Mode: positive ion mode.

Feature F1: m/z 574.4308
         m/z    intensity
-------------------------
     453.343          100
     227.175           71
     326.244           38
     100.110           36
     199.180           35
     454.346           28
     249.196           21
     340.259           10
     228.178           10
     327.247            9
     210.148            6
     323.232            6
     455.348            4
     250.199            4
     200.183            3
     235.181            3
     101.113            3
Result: Likely formula C32H55N5O4 ([M+H]+, ion C32H56N5O4+). Class: Carboxylic acids and derivatives. A better scan would help confirm this. Estimated probability 0.88. It comes off at 7.7 min.
Peaks:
  100.110 C6H14N+
  199.180 C11H23N2O+
  210.148 C12H20NO2+
  249.196 C15H25N2O+
Possible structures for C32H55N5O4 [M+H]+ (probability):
  CNC(C(=O)NC(C(=O)N(C)C(C(=O)N(C)C(CC(C)C)C(=O)NCCc1ccccc1)C(C)C)C(C)C)C(C)C (in silico) (0.09)
  Rhabdopeptide 1, CNC(CC(C)C)C(=O)N(C)C(C(=O)NC(C(=O)N(C)C(C(=O)NCCc1ccccc1)C(C)C)C(C)C)C(C)C (0.08)
  CCC(C)C(C(=O)NCCc1ccccc1)N(C)C(=O)C(C(C)C)N(C)C(=O)C(NC(=O)C(NC)C(C)C)C(C)C (in silico) (0.03)
  CNC(CC(C)C)C(=O)NC(C(=O)N(C)C(C(=O)N(C)C(C(=O)NCCc1ccccc1)C(C)C)C(C)C)C(C)C (0.03)
  something else (0.77)

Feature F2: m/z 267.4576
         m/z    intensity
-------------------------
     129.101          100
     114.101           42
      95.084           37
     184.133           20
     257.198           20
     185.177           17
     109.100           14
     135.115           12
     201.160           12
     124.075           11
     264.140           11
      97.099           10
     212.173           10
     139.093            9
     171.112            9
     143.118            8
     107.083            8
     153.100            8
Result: Unknown. It comes off at 5.9 min.

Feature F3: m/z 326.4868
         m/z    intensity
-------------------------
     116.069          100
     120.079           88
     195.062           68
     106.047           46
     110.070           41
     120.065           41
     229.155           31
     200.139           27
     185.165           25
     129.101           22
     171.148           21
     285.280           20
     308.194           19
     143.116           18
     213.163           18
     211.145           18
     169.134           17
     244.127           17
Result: Small ions: 116.069 C5H10NO2+, 106.047 C3H8NO3+. It comes off at 4.7 min.

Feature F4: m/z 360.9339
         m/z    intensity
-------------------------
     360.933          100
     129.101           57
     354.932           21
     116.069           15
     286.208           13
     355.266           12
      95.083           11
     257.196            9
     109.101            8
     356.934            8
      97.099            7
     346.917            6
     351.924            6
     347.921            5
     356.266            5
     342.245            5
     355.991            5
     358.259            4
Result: Small ions: 116.069 C5H10NO2+, 109.101 C8H13+, 97.099 C7H13+. It comes off at 6.4 min.

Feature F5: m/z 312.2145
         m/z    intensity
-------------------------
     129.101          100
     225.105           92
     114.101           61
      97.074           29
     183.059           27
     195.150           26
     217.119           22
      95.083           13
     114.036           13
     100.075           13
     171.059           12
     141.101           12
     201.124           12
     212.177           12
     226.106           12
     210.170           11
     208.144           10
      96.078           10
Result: Unknown. It comes off at 6.2 min.

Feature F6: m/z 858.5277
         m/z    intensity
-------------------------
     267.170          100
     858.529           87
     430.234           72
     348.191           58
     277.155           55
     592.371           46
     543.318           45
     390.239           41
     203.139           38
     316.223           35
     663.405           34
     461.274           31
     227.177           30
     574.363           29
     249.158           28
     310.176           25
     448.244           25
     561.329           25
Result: [M+H]+ of C44H71N7O10; a weak lead is Taxlllaid B, CC(C)CCCC(=O)NC1C(=O)NC(C)C(=O)NC(Cc2ccc(O)cc2)C(=O)NC(CC(C)C)C(=O)NC(CC(C)C)C(=O)NC(CC(C)C)C(=O)NC(C)C(=O)OC1C or something close to it. Estimated probability 0.66. It comes off at 9.5 min.
Peaks:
  227.177 C17H23+
  249.158 C14H21N2O2+
  858.529 C44H72N7O10+ (precursor)
Possible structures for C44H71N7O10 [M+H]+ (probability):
  Taxlllaid B, CC(C)CCCC(=O)NC1C(=O)NC(C)C(=O)NC(Cc2ccc(O)cc2)C(=O)NC(CC(C)C)C(=O)NC(CC(C)C)C(=O)NC(CC(C)C)C(=O)NC(C)C(=O)OC1C (0.66)
  something else (0.34)

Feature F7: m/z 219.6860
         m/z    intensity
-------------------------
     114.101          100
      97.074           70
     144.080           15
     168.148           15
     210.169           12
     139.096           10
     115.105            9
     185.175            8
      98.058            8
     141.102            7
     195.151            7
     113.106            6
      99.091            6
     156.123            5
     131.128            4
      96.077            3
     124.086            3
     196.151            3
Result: No confident match or formula. It comes off at 2.9 min.

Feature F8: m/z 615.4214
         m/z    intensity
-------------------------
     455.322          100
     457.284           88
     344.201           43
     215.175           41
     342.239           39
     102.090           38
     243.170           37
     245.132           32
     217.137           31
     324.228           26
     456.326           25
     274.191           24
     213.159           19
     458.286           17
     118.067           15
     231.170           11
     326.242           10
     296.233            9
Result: Likely formula C33H54N6O5 ([M+H]+, ion C33H55N6O5+). Estimated probability 0.74. It comes off at 7.0 min.
Peaks:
  102.090 C5H12NO+
  217.137 C7H17N6O2+
  274.191 C16H24N3O+

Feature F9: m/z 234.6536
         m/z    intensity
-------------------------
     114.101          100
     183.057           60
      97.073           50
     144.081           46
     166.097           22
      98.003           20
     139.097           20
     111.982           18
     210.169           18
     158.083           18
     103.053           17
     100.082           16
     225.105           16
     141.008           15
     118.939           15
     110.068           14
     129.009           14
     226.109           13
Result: Not annotated. It comes off at 4.1 min.

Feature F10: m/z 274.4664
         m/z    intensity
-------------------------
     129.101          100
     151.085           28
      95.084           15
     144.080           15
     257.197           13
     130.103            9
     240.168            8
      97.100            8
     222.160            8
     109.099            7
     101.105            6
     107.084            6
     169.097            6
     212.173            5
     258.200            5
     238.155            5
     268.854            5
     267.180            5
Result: Unknown. It comes off at 6.5 min.

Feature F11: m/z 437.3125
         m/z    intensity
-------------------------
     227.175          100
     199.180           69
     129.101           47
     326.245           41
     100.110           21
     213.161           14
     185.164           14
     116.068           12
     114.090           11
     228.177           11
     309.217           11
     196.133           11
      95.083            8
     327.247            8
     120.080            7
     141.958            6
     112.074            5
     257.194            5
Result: Small ions: 120.080 C8H10N+, 116.068 C5H10NO2+, 100.110 C6H14N+. It comes off at 7.0 min.

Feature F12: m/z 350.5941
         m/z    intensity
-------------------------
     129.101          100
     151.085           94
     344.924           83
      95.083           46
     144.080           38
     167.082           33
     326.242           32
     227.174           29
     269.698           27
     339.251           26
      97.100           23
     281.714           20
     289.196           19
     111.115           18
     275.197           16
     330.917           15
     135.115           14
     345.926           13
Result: Small ions: 144.080 C10H10N+, 111.115 C8H15+, 97.100 C7H13+. It comes off at 7.5 min.

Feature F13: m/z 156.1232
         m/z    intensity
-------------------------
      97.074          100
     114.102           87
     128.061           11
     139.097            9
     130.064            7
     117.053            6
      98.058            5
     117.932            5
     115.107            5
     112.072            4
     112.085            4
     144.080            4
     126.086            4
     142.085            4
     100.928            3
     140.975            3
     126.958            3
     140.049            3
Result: Likely formula C6H13N5 ([M+H]+, ion C6H14N5+). Estimated probability 0.77. It comes off at 3.5 min.
Peaks:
  97.074 C5H9N2+ loss of CH5N3
  114.102 C5H12N3+ loss of CH2N2
  139.097 C6H11N4+ loss of NH3

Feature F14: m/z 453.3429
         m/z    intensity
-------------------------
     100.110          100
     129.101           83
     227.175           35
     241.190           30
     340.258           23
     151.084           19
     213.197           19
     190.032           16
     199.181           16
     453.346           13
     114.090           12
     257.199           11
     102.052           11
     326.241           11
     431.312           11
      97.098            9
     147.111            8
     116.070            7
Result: Ion formula probably C24H45N4O4+. The call may need more than this one scan. Estimated probability 0.54. It comes off at 7.4 min.
Peaks:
  100.110 C6H14N+
  114.090 C6H12NO+
  116.070 C5H10NO2+
  129.101 C6H13N2O+
  147.111 C6H15N2O2+
  151.084 C8H11N2O+
Possible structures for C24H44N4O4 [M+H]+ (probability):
  O=C1CCCCCNC(=O)CCCCCNC(=O)CCCCCNC(=O)CCCCCN1 (0.12)
  something else (0.88)

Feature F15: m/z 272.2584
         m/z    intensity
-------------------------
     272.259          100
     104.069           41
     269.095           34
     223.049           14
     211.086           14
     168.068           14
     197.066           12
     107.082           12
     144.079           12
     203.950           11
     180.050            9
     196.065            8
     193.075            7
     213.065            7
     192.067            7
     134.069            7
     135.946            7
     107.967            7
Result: Ion formula probably C16H34NO2+. It comes off at 8.4 min.

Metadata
Sample origin: Xenorhabdus
Mass spectrometer: impact
Preparation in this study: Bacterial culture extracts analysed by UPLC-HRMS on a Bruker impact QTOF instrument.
Data set: Xenorhabdus Photorhabdus GoetheUni
